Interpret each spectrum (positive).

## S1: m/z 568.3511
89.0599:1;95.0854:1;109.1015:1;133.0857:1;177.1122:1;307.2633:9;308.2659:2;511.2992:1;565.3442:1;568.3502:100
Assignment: Low-mass fragments fit 133.0857 C6H13O3+, 109.1015 C8H13+, 95.0854 C7H11+, 89.0599 C4H9O2+. Commonly read as 133.0857 (polyethylene glycol unit), though other structures fit. Observed at 405 s.

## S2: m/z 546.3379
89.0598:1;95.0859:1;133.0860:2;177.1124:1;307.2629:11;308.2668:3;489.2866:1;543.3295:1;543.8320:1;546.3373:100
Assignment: Low-mass fragments fit 133.0860 C6H13O3+, 95.0859 C7H11+, 89.0598 C4H9O2+. Commonly read as 133.0860 (polyethylene glycol unit), though other structures fit. Observed at 405 s.

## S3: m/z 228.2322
72.0435:2 C3H6NO+;74.0619:4;88.0759:17 C4H10NO+;95.0850:4 C7H11+;102.0903:20 C5H12NO+;111.0796:2 C7H11O+;116.1085:7;130.1234:4 C7H16NO+ (loss of C7H14);144.1376:4 C8H18NO+ (loss of C6H12);228.2321:100 C14H30NO+ (precursor)
Assignment: Likely Tetradecanamide, CCCCCCCCCCCCCC(N)=O or a close isomer (C14H29NO, [M+H]+). Likely class: Fatty Acyls. This scan alone may not settle the call. Observed at 424 s.
Structure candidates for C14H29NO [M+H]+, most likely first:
  Tetradecanamide, CCCCCCCCCCCCCC(N)=O 87%
  none of these 13%

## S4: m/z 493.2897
120.9656:15;153.0889:6 C7H14NaO2+;160.9956:6;171.0996:32 C7H16NaO3+;251.0658:100 C7H17NaO6P+;252.0689:11;363.1900:29 C15H33NaO6P+;364.1957:6;381.1630:12;493.2892:33 C22H47NaO8P+ (precursor)
Assignment: Ion C22H47NaO8P+, likely [M+Na]+ of C22H47O8P; structure open. Observed at 428 s.

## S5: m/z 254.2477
69.0704:72 C5H9+;81.0703:53 C6H9+;83.0856:100 C6H11+;93.0696:62 C7H9+;95.0856:53 C7H11+;97.0651:47 C6H9O+;97.1011:70 C7H13+;107.0855:45 C8H11+;121.1012:49 C9H13+;135.1162:45 C10H15+
Assignment: Ion C16H32NO+, likely [M+H]+ of C16H31NO; structure open. Likely class: Fatty Acyls. Observed at 435 s.

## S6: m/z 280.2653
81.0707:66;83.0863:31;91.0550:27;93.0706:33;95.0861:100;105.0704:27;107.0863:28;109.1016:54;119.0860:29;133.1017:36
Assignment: Low-mass fragments fit 109.1016 C8H13+. Observed at 450 s.

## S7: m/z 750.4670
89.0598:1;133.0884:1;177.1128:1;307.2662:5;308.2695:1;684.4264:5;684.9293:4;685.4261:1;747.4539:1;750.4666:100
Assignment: Low-mass fragments fit 89.0598 C4H9O2+. Observed at 454 s.

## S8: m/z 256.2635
74.0605:2 C3H8NO+;88.0763:7 C4H10NO+;100.0751:1 C5H10NO+;102.0916:10 C5H12NO+;116.1067:5 C6H14NO+;130.1216:2 C7H16NO+;144.1374:2 C8H18NO+;186.1886:1;214.2137:1;256.2637:100 C16H34NO+ (precursor)
Assignment: Ion C16H34NO+, likely [M+H]+ of C16H33NO; structure open. Likely class: Fatty Acyls. Observed at 463 s.
Structure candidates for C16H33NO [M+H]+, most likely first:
  Palmitamide, CCCCCCCCCCCCCCCC(N)=O 10%
  N,N-dimethyltetradecanamide, CCCCCCCCCCCCCC(=O)N(C)C 5%
  N-methylpentadecanamide, CCCCCCCCCCCCCCC(=O)NC 4%
  none of these 81%

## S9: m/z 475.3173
120.9661:12;153.0891:4 C7H14NaO2+;171.0993:21 C7H16NaO3+;200.9536:2;233.0560:3;251.0659:100 C7H17NaO6P+;252.0694:10;363.1917:31 C15H33NaO6P+;364.1940:5;475.3181:23 C23H49NaO6P+ (precursor)
Assignment: Ion C23H49NaO6P+, likely [M+Na]+ of C23H49O6P; structure open. Likely class: Organic phosphoric acids and derivatives. Observed at 509 s.

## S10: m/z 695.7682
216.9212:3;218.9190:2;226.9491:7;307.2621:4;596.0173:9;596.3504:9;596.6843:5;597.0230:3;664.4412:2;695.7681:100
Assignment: Reads as inorganic or metal-containing ion. This scan alone may not settle the call. Observed at 544 s.

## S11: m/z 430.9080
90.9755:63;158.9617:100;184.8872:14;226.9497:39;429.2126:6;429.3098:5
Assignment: Reads as inorganic or metal-containing ion. Observed at 581 s.

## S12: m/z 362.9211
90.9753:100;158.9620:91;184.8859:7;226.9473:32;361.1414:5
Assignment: Reads as inorganic or metal-containing ion. Observed at 586 s.

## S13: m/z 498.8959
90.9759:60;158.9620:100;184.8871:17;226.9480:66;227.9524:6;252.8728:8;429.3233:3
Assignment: Reads as inorganic or metal-containing ion. Observed at 590 s.

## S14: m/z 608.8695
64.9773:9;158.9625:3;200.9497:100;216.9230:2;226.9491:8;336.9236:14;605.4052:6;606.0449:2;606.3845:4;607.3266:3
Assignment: Reads as inorganic or metal-containing ion. Observed at 591 s.

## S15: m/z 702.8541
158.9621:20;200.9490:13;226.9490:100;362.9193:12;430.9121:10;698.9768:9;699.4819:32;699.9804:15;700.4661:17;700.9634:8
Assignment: Likely salt cluster ion: C7H14O21P2Na9+. Observed at 594 s.

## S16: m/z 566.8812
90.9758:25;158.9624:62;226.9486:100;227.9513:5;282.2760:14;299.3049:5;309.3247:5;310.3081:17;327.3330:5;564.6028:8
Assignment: Reads as inorganic or metal-containing ion. Observed at 598 s.

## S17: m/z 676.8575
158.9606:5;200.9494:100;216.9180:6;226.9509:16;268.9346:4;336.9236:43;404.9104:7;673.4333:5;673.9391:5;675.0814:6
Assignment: Reads as inorganic or metal-containing ion. Observed at 600 s.

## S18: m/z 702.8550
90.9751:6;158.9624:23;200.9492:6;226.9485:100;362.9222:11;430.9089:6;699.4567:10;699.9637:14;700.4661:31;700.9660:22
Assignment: Likely salt cluster ion: C7H14O21P2Na9+. Observed at 600 s.

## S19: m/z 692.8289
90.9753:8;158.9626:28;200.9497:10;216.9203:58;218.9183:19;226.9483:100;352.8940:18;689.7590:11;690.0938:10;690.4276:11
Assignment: Reads as inorganic or metal-containing ion. Observed at 601 s.

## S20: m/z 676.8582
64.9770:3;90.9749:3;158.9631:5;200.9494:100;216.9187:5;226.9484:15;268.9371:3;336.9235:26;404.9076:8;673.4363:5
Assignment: Reads as inorganic or metal-containing ion. Observed at 602 s.

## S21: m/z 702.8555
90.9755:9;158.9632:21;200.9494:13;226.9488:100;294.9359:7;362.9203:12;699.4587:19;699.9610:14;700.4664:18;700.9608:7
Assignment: Likely salt cluster ion: C7H14O21P2Na9+. Observed at 603 s.

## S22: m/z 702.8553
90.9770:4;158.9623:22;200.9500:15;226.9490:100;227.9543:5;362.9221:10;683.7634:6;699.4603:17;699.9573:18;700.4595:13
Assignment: Likely salt cluster ion: C7H14O21P2Na9+. Observed at 605 s.

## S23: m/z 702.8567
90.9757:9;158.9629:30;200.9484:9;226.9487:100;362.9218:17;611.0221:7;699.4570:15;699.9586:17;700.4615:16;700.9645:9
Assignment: Likely salt cluster ion: C7H14O21P2Na9+. Observed at 609 s.

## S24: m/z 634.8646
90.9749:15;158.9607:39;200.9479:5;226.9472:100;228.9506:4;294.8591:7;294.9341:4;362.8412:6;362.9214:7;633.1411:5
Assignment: Reads as inorganic or metal-containing ion. Observed at 610 s.

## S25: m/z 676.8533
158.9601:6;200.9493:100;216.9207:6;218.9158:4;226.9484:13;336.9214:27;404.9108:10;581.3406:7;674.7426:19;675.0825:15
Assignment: Reads as inorganic or metal-containing ion. Observed at 612 s.

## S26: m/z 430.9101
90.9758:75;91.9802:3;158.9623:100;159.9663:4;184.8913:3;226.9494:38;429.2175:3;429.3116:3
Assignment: Reads as inorganic or metal-containing ion. Observed at 613 s.

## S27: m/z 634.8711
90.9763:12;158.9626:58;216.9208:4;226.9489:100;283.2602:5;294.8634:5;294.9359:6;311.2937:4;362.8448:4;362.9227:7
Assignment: Reads as inorganic or metal-containing ion. Observed at 614 s.

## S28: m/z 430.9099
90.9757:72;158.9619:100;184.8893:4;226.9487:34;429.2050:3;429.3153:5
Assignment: Reads as inorganic or metal-containing ion. Observed at 615 s.

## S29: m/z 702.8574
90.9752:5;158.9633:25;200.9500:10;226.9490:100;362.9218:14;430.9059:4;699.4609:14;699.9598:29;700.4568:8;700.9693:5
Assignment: Likely salt cluster ion: C7H14O21P2Na9+. Observed at 615 s.

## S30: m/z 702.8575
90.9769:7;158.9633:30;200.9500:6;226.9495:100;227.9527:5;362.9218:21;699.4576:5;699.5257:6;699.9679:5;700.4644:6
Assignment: Likely salt cluster ion: C7H14O21P2Na9+. Observed at 616 s.

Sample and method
Source given for the study: Marine Sediment
Mass spectrometer: impact
Study design: Marine reef sediment samples were extracted with methanol and profiled by untargeted LC-MS/MS for a molecular networking survey. No experimental treatment groups are defined; samples are environmental sediments with solvent blanks and standard mixes.
Method: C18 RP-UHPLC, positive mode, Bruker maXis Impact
Extract: 50% methanol
Material: marine reef sediment
Data set: SEED Sediment Samples Dec 2018
Keywords: Marine Sediment, Reef, Soil
